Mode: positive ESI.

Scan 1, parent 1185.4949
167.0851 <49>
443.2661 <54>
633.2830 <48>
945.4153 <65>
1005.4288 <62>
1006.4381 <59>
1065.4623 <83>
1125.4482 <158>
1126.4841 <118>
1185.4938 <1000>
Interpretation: Neutral losses: C6H12O6 to 1005.4288. Observed at 5.5 min.

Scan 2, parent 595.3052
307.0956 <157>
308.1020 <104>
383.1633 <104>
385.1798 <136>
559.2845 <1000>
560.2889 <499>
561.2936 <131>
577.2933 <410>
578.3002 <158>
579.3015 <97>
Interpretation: C38H43O6+; most likely C38H42O6 as [M+H]+. No structure assigned. This scan alone may not settle the call. Observed at 5.7 min.
Fragment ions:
  307.0956 = C19H15O4+
  383.1633 = C26H23O3+
  385.1798 = C26H25O3+
  559.2845 = C38H39O4+ (loss of 2 H2O)
  577.2933 = C38H41O5+ (loss of H2O)
  578.3002 = C38H42O5+•

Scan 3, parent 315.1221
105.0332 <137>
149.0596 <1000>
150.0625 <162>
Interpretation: Tentatively Diethylene glycol dibenzoate, O=C(OCCOCCOC(=O)c1ccccc1)c1ccccc1 (C18H18O5, [M+H]+). Observed at 5.3 min.
Chance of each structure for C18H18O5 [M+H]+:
  Diethylene glycol dibenzoate, O=C(OCCOCCOC(=O)c1ccccc1)c1ccccc1 0.62
  other 0.38
Fragment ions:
  105.0332 = C7H5O+
  149.0596 = C9H9O2+ (loss of C9H10O3)

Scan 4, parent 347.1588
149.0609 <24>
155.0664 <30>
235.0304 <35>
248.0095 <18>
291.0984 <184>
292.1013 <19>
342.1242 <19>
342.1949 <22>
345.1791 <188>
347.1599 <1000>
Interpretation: Best ion formula, uncertain: C14H29NaO6P+. This scan alone may not settle the call. Observed at 5.7 min.

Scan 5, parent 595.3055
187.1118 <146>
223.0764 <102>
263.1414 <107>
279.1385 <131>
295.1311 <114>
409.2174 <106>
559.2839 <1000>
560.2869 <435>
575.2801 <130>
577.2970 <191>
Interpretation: C38H43O6+; most likely C38H42O6 as [M+H]+. No structure assigned. Observed at 5.5 min.
Fragment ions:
  187.1118 = C13H15O+
  263.1414 = C19H19O+
  279.1385 = C19H19O2+
  295.1311 = C19H19O3+
  409.2174 = C29H29O2+ (loss of C9H14O4)
  559.2839 = C38H39O4+ (loss of 2 H2O)
  577.2970 = C38H41O5+ (loss of H2O)

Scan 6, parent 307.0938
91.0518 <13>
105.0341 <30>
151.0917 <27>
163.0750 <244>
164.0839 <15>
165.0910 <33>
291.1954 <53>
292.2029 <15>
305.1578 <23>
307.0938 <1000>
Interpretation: C17H16NaO4+; most likely C17H16O4 as [M+Na]+. No structure assigned. Observed at 5.7 min.
Chance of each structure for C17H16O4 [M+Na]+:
  CC(COC(=O)c1ccccc1)OC(=O)c1ccccc1 0.36
  3-benzoyloxypropyl benzoate, O=C(OCCCOC(=O)c1ccccc1)c1ccccc1 0.18
  other 0.46
Fragment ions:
  105.0341 = C7H5O+
  163.0750 = C10H11O2+ (loss of C7H5NaO2)
  165.0910 = C10H13O2+ (loss of C7H3NaO2)
  307.0938 = C17H16NaO4+ (precursor)

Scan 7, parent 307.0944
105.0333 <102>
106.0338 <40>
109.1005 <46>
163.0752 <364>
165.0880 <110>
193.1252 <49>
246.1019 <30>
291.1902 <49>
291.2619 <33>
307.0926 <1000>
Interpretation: Best ion formula, uncertain: C17H16NaO4+. Observed at 5.7 min.
Chance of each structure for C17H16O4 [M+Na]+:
  CC(COC(=O)c1ccccc1)OC(=O)c1ccccc1 0.25
  3-benzoyloxypropyl benzoate, O=C(OCCCOC(=O)c1ccccc1)c1ccccc1 0.18
  other 0.57
Fragment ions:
  105.0333 = C7H5O+
  163.0752 = C10H11O2+ (loss of C7H5NaO2)
  307.0926 = C17H16NaO4+ (precursor)

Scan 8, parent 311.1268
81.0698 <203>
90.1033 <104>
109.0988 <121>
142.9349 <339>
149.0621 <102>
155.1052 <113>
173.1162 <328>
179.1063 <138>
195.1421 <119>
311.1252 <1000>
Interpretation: By mass alone: 90.1033 C3H12N3+, 81.0698 C6H9+. Observed at 5.2 min.

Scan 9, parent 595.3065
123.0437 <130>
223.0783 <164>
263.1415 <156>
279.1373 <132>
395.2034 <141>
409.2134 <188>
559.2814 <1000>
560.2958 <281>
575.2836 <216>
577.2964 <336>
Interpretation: C38H43O6+; most likely C38H42O6 as [M+H]+. No structure assigned. This scan alone may not settle the call. Observed at 5.6 min.
Fragment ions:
  123.0437 = C7H7O2+
  263.1415 = C19H19O+
  279.1373 = C19H19O2+
  409.2134 = C29H29O2+ (loss of C9H14O4)
  559.2814 = C38H39O4+ (loss of 2 H2O)
  577.2964 = C38H41O5+ (loss of H2O)

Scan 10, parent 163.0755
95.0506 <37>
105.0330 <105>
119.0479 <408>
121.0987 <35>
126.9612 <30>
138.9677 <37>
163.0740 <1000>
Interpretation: Composition C10H11O2+; not identified further. This scan alone may not settle the call. Observed at 5.6 min.

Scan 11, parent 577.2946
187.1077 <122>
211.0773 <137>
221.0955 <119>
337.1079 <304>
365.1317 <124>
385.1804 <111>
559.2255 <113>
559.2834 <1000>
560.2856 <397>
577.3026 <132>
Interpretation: Best ion formula, uncertain: C38H41O5+. Another ion of the same compound would help confirm this. Observed at 5.7 min.
Fragment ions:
  221.0955 = C16H13O+
  337.1079 = C20H17O5+
  385.1804 = C26H25O3+ (loss of C12H16O2)
  559.2834 = C38H39O4+ (loss of H2O)

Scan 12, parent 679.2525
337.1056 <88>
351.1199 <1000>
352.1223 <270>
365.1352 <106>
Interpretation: Best ion formula, uncertain: C38H40NaO10+. Observed at 5.6 min.
Fragment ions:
  351.1199 = C19H20NaO5+
  365.1352 = C20H22NaO5+

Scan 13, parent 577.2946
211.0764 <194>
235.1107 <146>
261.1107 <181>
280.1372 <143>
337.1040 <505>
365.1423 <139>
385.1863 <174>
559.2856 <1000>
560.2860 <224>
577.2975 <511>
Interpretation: Best ion formula, uncertain: C38H41O5+. Another ion of the same compound would help confirm this. Observed at 5.7 min.

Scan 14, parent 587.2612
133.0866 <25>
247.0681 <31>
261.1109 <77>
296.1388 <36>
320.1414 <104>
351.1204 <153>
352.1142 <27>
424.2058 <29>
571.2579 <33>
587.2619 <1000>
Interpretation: By mass alone: 133.0866 C6H13O3+. Possible markers: 133.0866 (polyethylene glycol unit). Observed at 5.6 min.

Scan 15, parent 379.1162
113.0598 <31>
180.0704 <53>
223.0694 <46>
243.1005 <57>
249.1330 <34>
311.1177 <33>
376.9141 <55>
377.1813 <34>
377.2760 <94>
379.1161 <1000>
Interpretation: Best ion formula, uncertain: C20H20NaO6+. This scan alone may not settle the call. Observed at 5.2 min.

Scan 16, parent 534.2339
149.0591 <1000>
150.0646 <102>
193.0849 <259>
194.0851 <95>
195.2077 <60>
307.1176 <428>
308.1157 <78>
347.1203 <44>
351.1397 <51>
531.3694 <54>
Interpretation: Best ion formula, uncertain: C27H36NO10+. Another ion of the same compound would help confirm this. Observed at 5.7 min.
Fragment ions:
  149.0591 = C9H9O2+
  193.0849 = C11H13O3+
  307.1176 = C16H19O6+

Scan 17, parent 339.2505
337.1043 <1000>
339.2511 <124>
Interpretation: Best ion formula, uncertain: C18H36NaO4+. This scan alone may not settle the call. Much of the strong signal is not assigned to this ion. Observed at 5.5 min.

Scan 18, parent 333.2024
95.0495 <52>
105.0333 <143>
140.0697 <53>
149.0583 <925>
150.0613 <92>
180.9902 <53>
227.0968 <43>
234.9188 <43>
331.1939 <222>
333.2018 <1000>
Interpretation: Best ion formula, uncertain: C18H30NaO4+. Another ion of the same compound would help confirm this. Observed at 5.7 min.

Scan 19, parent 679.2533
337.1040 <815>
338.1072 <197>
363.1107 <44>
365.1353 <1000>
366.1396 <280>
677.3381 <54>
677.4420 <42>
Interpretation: Candidate ion formulas, none certain: C26H44N2NaO17+ 0.13. Observed at 5.4 min.

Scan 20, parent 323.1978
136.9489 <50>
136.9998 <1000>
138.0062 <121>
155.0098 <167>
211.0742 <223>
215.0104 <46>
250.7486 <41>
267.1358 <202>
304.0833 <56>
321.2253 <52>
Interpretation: Best ion formula, uncertain: C15H32O5P+. This scan alone may not settle the call. Observed at 5.7 min.
Chance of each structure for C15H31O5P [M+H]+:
  (1-dodecoxy-1-oxopropan-2-yl)phosphonic acid, CCCCCCCCCCCCOC(=O)C(C)P(=O)(O)O 0.16
  butyl 3-dibutoxyphosphorylpropanoate, CCCCOC(=O)CCP(=O)(OCCCC)OCCCC 0.04
  (3-dodecoxy-3-oxopropyl)phosphonic acid, CCCCCCCCCCCCOC(=O)CCP(=O)(O)O 0.03
  butyl 3-[bis[(2-methylpropan-2-yl)oxy]phosphoryl]propanoate, CCCCOC(=O)CCP(=O)(OC(C)(C)C)OC(C)(C)C 0.03
  other 0.74
Fragment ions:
  136.9998 = C3H6O4P+ (loss of C12H26O)
  155.0098 = C3H8O5P+ (loss of C12H24)
  267.1358 = C11H24O5P+ (loss of C4H8)

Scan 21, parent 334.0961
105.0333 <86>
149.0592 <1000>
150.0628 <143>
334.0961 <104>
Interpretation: Unknown. Observed at 5.3 min.

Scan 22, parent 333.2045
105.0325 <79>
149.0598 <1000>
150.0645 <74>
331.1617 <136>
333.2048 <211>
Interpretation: C20H29O4+; most likely C20H28O4 as [M+H]+. No structure assigned. This scan alone may not settle the call. Observed at 5.5 min.
Fragment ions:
  105.0325 = C7H5O+
  149.0598 = C9H9O2+ (loss of C11H20O2)
  333.2048 = C20H29O4+ (precursor)

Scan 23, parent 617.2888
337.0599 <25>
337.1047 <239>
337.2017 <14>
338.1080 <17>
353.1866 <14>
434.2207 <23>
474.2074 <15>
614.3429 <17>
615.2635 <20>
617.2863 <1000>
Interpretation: C38H42NaO6+; most likely C38H42O6 as [M+Na]+. No structure assigned. Another ion of the same compound would help confirm this. Observed at 5.7 min.
Fragment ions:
  337.2017 = C19H29O5+
  353.1866 = C24H26NaO+
  617.2863 = C38H42NaO6+ (precursor)

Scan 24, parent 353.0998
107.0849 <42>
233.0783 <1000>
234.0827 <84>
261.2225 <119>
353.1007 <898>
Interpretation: C18H18NaO6+; most likely C18H18O6 as [M+Na]+. No structure assigned. This scan alone may not settle the call. Observed at 5.5 min.
Chance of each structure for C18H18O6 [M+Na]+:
  4-(2-hydroxybenzoyl)oxybutyl 2-hydroxybenzoate, O=C(OCCCCOC(=O)c1ccccc1O)c1ccccc1O (in silico) 0.14
  3-(2-hydroxybenzoyl)oxybutyl 2-hydroxybenzoate, CC(CCOC(=O)c1ccccc1O)OC(=O)c1ccccc1O 0.05
  other 0.81
Fragment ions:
  107.0849 = C8H11+
  233.0783 = C11H14NaO4+ (loss of C7H4O2)
  353.1007 = C18H18NaO6+ (precursor)

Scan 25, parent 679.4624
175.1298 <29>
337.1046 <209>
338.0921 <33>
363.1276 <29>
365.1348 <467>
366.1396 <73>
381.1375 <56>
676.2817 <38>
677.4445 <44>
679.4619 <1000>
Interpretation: Best ion formula, uncertain: C33H68NaO12+. Another ion of the same compound would help confirm this. Observed at 5.2 min.

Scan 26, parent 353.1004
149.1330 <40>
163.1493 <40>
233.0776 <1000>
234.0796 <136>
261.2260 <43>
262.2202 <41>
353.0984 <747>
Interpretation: Best ion formula, uncertain: C18H18NaO6+. Observed at 5.4 min.
Chance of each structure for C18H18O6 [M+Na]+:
  O=C(OCCOCCOC(=O)c1ccccc1O)c1ccccc1 (in silico) 0.13
  other 0.87
Fragment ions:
  233.0776 = C11H14NaO4+ (loss of C7H4O2)
  353.0984 = C18H18NaO6+ (precursor)

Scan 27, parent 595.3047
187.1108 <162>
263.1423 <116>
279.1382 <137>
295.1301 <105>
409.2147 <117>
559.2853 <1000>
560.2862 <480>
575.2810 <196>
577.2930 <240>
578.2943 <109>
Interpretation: C38H43O6+; most likely C38H42O6 as [M+H]+. No structure assigned. Observed at 5.5 min.
Fragment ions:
  187.1108 = C13H15O+
  263.1423 = C19H19O+
  279.1382 = C19H19O2+
  409.2147 = C29H29O2+ (loss of C9H14O4)
  559.2853 = C38H39O4+ (loss of 2 H2O)
  577.2930 = C38H41O5+ (loss of H2O)

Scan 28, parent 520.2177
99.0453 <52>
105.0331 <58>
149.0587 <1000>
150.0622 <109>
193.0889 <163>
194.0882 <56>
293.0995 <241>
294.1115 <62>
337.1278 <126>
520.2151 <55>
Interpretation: Best ion formula, uncertain: C26H34NO10+. This scan alone may not settle the call. Observed at 5.4 min.
Fragment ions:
  105.0331 = C7H5O+
  149.0587 = C9H9O2+
  193.0889 = C14H11N+•
  294.1115 = C18H16NO3+
  337.1278 = C17H21O7+ (loss of C9H13NO3)
  520.2151 = C26H34NO10+ (precursor)

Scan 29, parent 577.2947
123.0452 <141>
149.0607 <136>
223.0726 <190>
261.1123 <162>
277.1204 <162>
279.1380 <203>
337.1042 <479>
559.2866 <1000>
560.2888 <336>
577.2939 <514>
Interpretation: Best ion formula, uncertain: C38H41O5+. Another ion of the same compound would help confirm this. Observed at 5.7 min.
Fragment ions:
  261.1123 = C15H17O4+
  277.1204 = C19H17O2+
  279.1380 = C19H19O2+
  559.2866 = C38H39O4+ (loss of H2O)
  577.2939 = C38H41O5+ (precursor)

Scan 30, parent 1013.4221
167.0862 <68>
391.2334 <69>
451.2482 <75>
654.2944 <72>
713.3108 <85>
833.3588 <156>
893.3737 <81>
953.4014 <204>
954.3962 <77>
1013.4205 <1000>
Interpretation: Best ion formula, uncertain: C46H70NaO23+. This scan alone may not settle the call. Observed at 5.2 min.
Fragment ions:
  167.0862 = C13H11+
  391.2334 = C19H35O8+
  713.3108 = C36H50NaO13+
  893.3737 = C42H62NaO19+ (loss of C4H8O4)
  1013.4205 = C46H70NaO23+ (precursor)

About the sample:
Organism: Homo sapiens
Acquired on: maXis
Material: feces
Data set: Danone fermentation study
